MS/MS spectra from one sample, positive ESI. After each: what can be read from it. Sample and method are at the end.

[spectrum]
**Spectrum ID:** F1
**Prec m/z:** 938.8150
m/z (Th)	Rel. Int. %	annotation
88.113	17
89.116	5
102.129	4
103.132	2
116.144	8
265.250	3
313.277	4
339.289	6	C21H39O3+
387.311	4
565.555	23	C37H73O3+
577.520	41	C37H69O4+
579.534	2
591.560	16
605.554	6
617.555	3
625.522	3
639.591	45	C40H79O5+
651.552	39	C40H75O6+
653.556	3
665.540	2
665.609	46	C42H81O5+
679.594	2
855.729	2
856.746	100	C55H100O6+•
903.842	56
921.788	7	C60H105O6+ loss of NH3
921.842	16
Interpretation: Likely formula C60H104O6 ([M+NH4]+, ion C60H108NO6+). Elutes at 630 s.

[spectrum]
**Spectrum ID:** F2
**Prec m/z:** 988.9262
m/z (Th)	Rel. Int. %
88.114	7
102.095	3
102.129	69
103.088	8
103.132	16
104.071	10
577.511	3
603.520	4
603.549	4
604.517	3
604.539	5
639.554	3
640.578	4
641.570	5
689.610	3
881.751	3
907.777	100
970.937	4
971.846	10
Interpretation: Tentative composition C63H122NO6+. Elutes at 638 s.

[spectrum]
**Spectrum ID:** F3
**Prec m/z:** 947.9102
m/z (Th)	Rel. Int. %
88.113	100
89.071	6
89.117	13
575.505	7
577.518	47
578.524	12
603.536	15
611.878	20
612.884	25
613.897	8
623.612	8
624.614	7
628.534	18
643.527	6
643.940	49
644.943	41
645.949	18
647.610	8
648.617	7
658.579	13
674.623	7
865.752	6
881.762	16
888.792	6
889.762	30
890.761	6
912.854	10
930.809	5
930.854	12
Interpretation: By mass alone: 89.071 C3H9N2O+, 88.113 C5H14N+. Formula: undetermined. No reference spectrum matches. Elutes at 640 s.

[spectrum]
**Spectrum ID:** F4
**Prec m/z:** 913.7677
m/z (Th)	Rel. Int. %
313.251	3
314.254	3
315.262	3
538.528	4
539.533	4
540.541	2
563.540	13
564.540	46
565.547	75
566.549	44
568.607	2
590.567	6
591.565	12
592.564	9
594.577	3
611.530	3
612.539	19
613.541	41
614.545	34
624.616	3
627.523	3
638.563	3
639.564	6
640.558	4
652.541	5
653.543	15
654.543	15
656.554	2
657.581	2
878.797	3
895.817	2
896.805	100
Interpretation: Tentative composition C59H102NaO5+. Another ion of the same compound would help confirm this. Elutes at 643 s.

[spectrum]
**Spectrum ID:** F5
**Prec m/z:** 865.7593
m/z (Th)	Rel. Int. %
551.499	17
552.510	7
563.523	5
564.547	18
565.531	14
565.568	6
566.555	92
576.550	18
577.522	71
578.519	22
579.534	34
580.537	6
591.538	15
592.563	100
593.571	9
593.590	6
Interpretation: Composition C55H102NaO5+; not identified further. Another ion of the same compound would help confirm this. Elutes at 646 s.

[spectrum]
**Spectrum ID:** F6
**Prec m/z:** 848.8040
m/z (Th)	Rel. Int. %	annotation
537.523	4	C35H69O3+
549.508	100
551.512	11
563.540	25	C37H71O3+
564.542	11
565.546	20
566.546	12
575.510	70
577.519	76	C37H69O4+
578.521	2
579.530	5
580.526	2
589.557	7	C39H73O3+
590.557	6
591.562	18
592.567	9	C38H74NO3+
603.536	13
761.589	2
831.787	14
Interpretation: Tentative composition C54H106NO5+. Elutes at 652 s.

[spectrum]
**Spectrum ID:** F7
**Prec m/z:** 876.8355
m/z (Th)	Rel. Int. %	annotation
563.541	2
577.522	100	C37H69O4+
578.522	3
603.536	52
859.775	6
Interpretation: Likely formula C56H106O5 ([M+NH4]+, ion C56H110NO5+). Likely class: Glycerolipids. Elutes at 665 s.

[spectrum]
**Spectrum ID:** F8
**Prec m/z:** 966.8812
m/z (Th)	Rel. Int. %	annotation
269.224	1
287.235	1
313.252	1	C22H33O+
339.292	1
589.556	1
591.576	5	C42H73N+•
599.497	1
601.516	2	C39H69O4+
603.519	1
611.537	2	C41H71O3+
617.590	2
619.605	31
620.599	1
625.521	3	C41H69O4+
627.532	1
639.574	2	C43H75O3+
645.618	28	C43H81O3+
651.518	2
651.544	3
653.569	1
667.599	20	C45H79O3+
679.568	2
693.621	8	C47H81O3+
707.592	1
709.620	1
881.757	5
884.766	1
884.841	1
931.826	1
931.858	1
945.818	1
949.859	33	C63H113O5+ loss of NH3
950.874	1
966.887	100	precursor
Interpretation: Tentative composition C63H116NO5+. Another ion of the same compound would help confirm this. Elutes at 668 s.

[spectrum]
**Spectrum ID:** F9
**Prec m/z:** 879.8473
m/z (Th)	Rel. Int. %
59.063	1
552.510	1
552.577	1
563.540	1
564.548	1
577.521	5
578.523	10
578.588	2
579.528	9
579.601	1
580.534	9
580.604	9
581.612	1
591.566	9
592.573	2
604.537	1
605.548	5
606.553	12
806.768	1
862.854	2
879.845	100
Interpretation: Composition C55H111N2O5+; not identified further. Another ion of the same compound would help confirm this. Elutes at 670 s.

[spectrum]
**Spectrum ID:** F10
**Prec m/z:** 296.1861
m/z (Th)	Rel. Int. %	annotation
121.029	3
149.023	100	C8H5O3+
205.086	17
279.160	19	C16H23O4+ loss of NH3
Interpretation: Likely Dibutyl phthalate, CCCCOC(=O)c1ccccc1C(=O)OCCCC or a close isomer (C16H22O4, [M+NH4]+). Likely class: Benzene and substituted derivatives. Elutes at 671 s.
Candidates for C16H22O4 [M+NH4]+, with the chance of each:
  Dibutyl phthalate, CCCCOC(=O)c1ccccc1C(=O)OCCCC: 0.45
  Diisobutyl phthalate, CC(C)COC(=O)c1ccccc1C(=O)OCC(C)C: 0.03
  something else: 0.52

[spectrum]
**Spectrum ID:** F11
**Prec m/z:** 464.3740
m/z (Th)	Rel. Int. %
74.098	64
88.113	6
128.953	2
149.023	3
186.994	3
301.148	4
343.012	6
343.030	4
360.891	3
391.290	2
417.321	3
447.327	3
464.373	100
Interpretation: Tentative composition C28H50NO4+. A better scan would help confirm this. Elutes at 672 s.

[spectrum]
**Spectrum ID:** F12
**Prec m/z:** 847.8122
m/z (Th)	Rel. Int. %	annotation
184.075	2
537.517	2
549.483	7
563.539	24	C37H71O3+
564.526	6
565.557	75	C37H73O3+
566.584	3
573.482	2
575.504	6
577.515	23
579.521	2
591.574	77	C39H75O3+
593.565	2
603.535	2
605.554	9	C39H73O4+
662.601	5
662.623	2
743.488	2
760.559	2
760.589	12
761.574	3
830.850	3
830.904	2
847.808	100	precursor
Interpretation: Likely formula C55H106O5 ([M+H]+, ion C55H107O5+). A better scan would help confirm this. Elutes at 672 s.

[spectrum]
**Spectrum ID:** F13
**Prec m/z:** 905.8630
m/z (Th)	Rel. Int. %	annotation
59.063	4
537.540	2
538.518	4	C34H68NO3+
564.540	4
577.511	4
578.510	3
578.540	5
578.580	4
590.527	2
592.561	3
603.539	18
604.538	42
605.549	52	C39H73O4+
606.555	100
606.631	4
607.559	2
617.602	2
631.598	11
632.562	4
632.602	20
870.902	3
888.815	4
888.852	11
888.907	2
895.819	6
902.866	3
Interpretation: Tentative composition C57H113N2O5+. Another ion of the same compound would help confirm this. Elutes at 673 s.

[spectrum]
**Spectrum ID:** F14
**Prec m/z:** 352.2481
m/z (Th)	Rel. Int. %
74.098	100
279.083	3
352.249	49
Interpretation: Composition C20H34NO4+; not identified further. A better scan would help confirm this. Elutes at 675 s.

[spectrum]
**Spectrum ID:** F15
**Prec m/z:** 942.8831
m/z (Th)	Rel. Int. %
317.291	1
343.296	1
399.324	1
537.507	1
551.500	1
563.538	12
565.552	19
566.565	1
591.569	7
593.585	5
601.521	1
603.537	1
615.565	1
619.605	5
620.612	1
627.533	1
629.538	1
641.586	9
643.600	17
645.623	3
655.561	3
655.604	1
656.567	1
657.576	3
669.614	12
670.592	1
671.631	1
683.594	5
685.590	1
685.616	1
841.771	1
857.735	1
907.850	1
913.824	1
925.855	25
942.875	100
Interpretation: Mass differences fit NH3 to 925.855. Formula: undetermined. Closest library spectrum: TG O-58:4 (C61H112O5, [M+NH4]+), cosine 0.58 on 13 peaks; too weak to name it. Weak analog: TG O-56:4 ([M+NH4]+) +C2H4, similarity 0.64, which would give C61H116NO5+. Elutes at 676 s.

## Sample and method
Sample origin: Mus musculus
Genotype: wild type
Treatment: palmitate + oleate
Method: QTOF positive mode
Material: macrophages
Project: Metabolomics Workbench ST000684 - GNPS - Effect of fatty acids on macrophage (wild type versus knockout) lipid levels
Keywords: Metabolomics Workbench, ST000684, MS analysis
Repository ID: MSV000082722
